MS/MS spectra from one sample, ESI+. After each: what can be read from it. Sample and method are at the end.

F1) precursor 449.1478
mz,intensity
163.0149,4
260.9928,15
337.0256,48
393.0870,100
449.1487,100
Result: [M+H]+ of C19H30O8P2; best candidate, uncertain: CC(C)(C)c1ccc(OP2(=O)OCC3(COP(=O)(O)OC3)CO2)c(C(C)(C)C)c1. Eluted at 56 s.
Fragment ions: 449.1487 precursor | 393.0870 C15H23O8P2+ (C4H8 lost) | 337.0256 C11H15O8P2+ | 260.9928 C5H11O8P2+ | 163.0149 C5H8O4P+
Possible structures for C19H30O8P2 [M+H]+ (probability): CC(C)(C)c1ccc(OP2(=O)OCC3(COP(=O)(O)OC3)CO2)c(C(C)(C)C)c1 0.50 | none of these 0.50

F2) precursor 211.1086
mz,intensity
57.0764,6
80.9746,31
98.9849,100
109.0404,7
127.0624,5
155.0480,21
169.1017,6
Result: [M+H]+ of C8H19O4P; a weak lead is Di-n-butyl phosphate, CCCCOP(=O)(O)OCCCC or something close to it. Likely class: Organic phosphoric acids and derivatives. Eluted at 60 s.
Fragment ions: 155.0480 C4H12O4P+ (C4H8 lost) | 98.9849 H4O4P+ | 80.9746 H2O3P+
Possible structures for C8H19O4P [M+H]+ (probability): Di-n-butyl phosphate, CCCCOP(=O)(O)OCCCC 0.47 | bis(2-methylpropyl) hydrogen phosphate, CC(C)COP(=O)(O)OCC(C)C 0.09 | none of these 0.44

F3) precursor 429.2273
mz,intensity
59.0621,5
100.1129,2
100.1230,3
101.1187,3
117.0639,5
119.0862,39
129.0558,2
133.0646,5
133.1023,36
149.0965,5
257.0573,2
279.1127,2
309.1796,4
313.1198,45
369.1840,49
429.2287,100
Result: Small ions: 133.1023 C10H13+, 119.0862 C9H11+. Eluted at 50 s.

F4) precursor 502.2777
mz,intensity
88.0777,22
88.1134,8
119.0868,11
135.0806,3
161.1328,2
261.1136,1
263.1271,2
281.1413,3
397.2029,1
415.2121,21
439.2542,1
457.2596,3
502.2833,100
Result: Precursor loses CH3NO to 457.2596. Small ions: 161.1328 C12H17+. Eluted at 54 s.

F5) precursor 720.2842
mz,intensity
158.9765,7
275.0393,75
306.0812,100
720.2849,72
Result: Ranked ion formulas (unconfirmed): C35H46NO15+, score 0.33. Eluted at 47 s.

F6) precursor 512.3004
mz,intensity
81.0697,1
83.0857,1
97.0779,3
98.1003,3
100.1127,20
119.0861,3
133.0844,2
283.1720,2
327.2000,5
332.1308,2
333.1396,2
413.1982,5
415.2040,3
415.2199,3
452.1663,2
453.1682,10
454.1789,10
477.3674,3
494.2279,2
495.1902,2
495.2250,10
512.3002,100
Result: Small ions: 119.0861 C9H11+, 100.1127 C6H14N+, 83.0857 C6H11+, 81.0697 C6H9+. Eluted at 46 s.

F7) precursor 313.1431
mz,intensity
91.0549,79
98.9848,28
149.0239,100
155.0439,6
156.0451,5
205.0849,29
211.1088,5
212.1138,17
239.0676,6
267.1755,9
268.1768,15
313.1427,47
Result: Likely Benzyl butyl phthalate, CCCCOC(=O)c1ccccc1C(=O)OCc1ccccc1 or a close isomer (C19H20O4, [M+H]+). Likely class: Benzene and substituted derivatives. Eluted at 61 s.
Fragment ions: 313.1427 precursor | 149.0239 C8H5O3+ | 91.0549 C7H7+
Possible structures for C19H20O4 [M+H]+ (probability): Benzyl butyl phthalate, CCCCOC(=O)c1ccccc1C(=O)OCc1ccccc1 0.89 | none of these 0.11

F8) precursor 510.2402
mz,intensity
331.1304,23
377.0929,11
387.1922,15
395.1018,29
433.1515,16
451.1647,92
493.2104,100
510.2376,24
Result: Ion formula probably C22H42NO8P2+. This scan alone may not settle the call. Eluted at 49 s.
Fragment ions: 510.2376 precursor | 493.2104 C22H39O8P2+ (NH3 lost) | 451.1647 C19H33O8P2+ (C3H9N lost) | 395.1018 C15H25O8P2+

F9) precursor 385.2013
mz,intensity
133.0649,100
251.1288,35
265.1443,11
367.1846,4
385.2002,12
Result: C23H29O5+; most likely C23H28O5 as [M+H]+. No structure assigned. Eluted at 58 s.
Fragment ions: 385.2002 precursor | 265.1443 C15H21O4+ | 251.1288 C14H19O4+ | 133.0649 C9H9O+

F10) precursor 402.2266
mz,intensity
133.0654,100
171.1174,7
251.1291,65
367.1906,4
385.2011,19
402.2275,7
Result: Ion formula probably C23H32NO5+. Eluted at 53 s.
Fragment ions: 402.2275 precursor | 385.2011 C23H29O5+ (NH3 lost) | 367.1906 C23H27O4+ (H2O + NH3 lost) | 251.1291 C14H19O4+ | 171.1174 C13H15+ | 133.0654 C9H9O+

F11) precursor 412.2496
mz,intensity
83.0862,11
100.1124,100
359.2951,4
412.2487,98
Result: Small ions: 100.1124 C6H14N+, 83.0862 C6H11+. Ranked ion formulas (unconfirmed): C25H34NO4+, score 0.19; C22H38NO4S+, score 0.10. Eluted at 62 s.

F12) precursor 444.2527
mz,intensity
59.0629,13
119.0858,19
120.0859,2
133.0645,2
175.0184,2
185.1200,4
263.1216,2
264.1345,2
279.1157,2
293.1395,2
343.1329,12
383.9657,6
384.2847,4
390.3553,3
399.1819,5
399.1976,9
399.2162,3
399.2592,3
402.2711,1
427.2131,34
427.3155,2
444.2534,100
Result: Precursor loses C2H7N to 399.1976. Small ions: 119.0858 C9H11+. Eluted at 59 s.

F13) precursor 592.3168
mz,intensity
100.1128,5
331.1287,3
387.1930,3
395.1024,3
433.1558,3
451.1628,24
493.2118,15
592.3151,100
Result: Small ions: 100.1128 C6H14N+. Ranked ion formulas (unconfirmed): C28H52NO8P2+, score 0.09. Eluted at 50 s.

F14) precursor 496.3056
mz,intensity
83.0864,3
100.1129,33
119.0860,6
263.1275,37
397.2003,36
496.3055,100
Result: Small ions: 119.0860 C9H11+, 100.1129 C6H14N+, 83.0864 C6H11+. Eluted at 62 s.

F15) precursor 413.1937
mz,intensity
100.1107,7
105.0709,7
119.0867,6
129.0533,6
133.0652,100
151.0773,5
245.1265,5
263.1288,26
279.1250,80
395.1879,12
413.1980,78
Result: C24H29O6+; most likely C24H28O6 as [M+H]+. No structure assigned. Eluted at 49 s.
Fragment ions: 413.1980 precursor | 395.1879 C24H27O5+ (H2O lost) | 263.1288 C15H19O4+ | 133.0652 C9H9O+ | 119.0867 C9H11+ | 105.0709 C8H9+

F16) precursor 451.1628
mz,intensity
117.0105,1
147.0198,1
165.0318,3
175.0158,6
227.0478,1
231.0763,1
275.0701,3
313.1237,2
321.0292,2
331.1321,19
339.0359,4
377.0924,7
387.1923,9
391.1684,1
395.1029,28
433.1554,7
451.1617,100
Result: Precursor loses H2O to 433.1554, C4H8 to 395.1029. Ranked ion formulas (unconfirmed): C21H28N2O7P+, score 0.48. Eluted at 49 s.

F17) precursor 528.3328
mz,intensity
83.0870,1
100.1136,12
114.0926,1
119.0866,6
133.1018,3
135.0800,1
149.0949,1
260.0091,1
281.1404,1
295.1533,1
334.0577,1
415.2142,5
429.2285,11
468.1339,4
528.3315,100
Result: Small ions: 133.1018 C10H13+, 119.0866 C9H11+. Eluted at 47 s.

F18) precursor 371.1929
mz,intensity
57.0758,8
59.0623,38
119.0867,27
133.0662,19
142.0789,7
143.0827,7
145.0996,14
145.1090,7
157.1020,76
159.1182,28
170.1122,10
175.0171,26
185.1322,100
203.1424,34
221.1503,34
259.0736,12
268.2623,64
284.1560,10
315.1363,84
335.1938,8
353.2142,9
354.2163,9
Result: Small ions: 157.1020 C12H13+, 119.0867 C9H11+. Eluted at 58 s.

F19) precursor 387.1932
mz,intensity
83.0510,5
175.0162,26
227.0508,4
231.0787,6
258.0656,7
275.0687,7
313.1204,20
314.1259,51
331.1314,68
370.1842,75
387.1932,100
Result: Ion formula probably C21H27N2O5+. This scan alone may not settle the call. Eluted at 48 s.
Fragment ions: 387.1932 precursor | 331.1314 C17H19N2O5+ (C4H8 lost) | 314.1259 C17H18N2O4+• | 313.1204 C17H17N2O4+ (C4H10O lost)

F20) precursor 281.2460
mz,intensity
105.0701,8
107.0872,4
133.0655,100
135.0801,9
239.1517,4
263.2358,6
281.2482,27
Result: Composition C18H33O2+; not identified further. This scan alone may not settle the call. Eluted at 55 s.

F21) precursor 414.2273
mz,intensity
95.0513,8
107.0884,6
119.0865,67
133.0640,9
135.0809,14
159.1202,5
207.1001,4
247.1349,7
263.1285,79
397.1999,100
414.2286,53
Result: C24H32NO5+; most likely C24H28O5 as [M+NH4]+. No structure assigned. Eluted at 58 s.
Fragment ions: 414.2286 precursor | 397.1999 C24H29O5+ (NH3 lost) | 263.1285 C15H19O4+ | 135.0809 C9H11O+ | 119.0865 C9H11+

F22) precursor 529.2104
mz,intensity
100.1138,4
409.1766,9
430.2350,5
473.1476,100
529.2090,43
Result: Precursor loses C4H8 to 473.1476. Ranked ion formulas (unconfirmed): C25H39O8P2+, score 0.30. Eluted at 59 s.

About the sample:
Source: Homo sapiens
Clinical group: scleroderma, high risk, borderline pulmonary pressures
Material: plasma
Treatment: rest
Method: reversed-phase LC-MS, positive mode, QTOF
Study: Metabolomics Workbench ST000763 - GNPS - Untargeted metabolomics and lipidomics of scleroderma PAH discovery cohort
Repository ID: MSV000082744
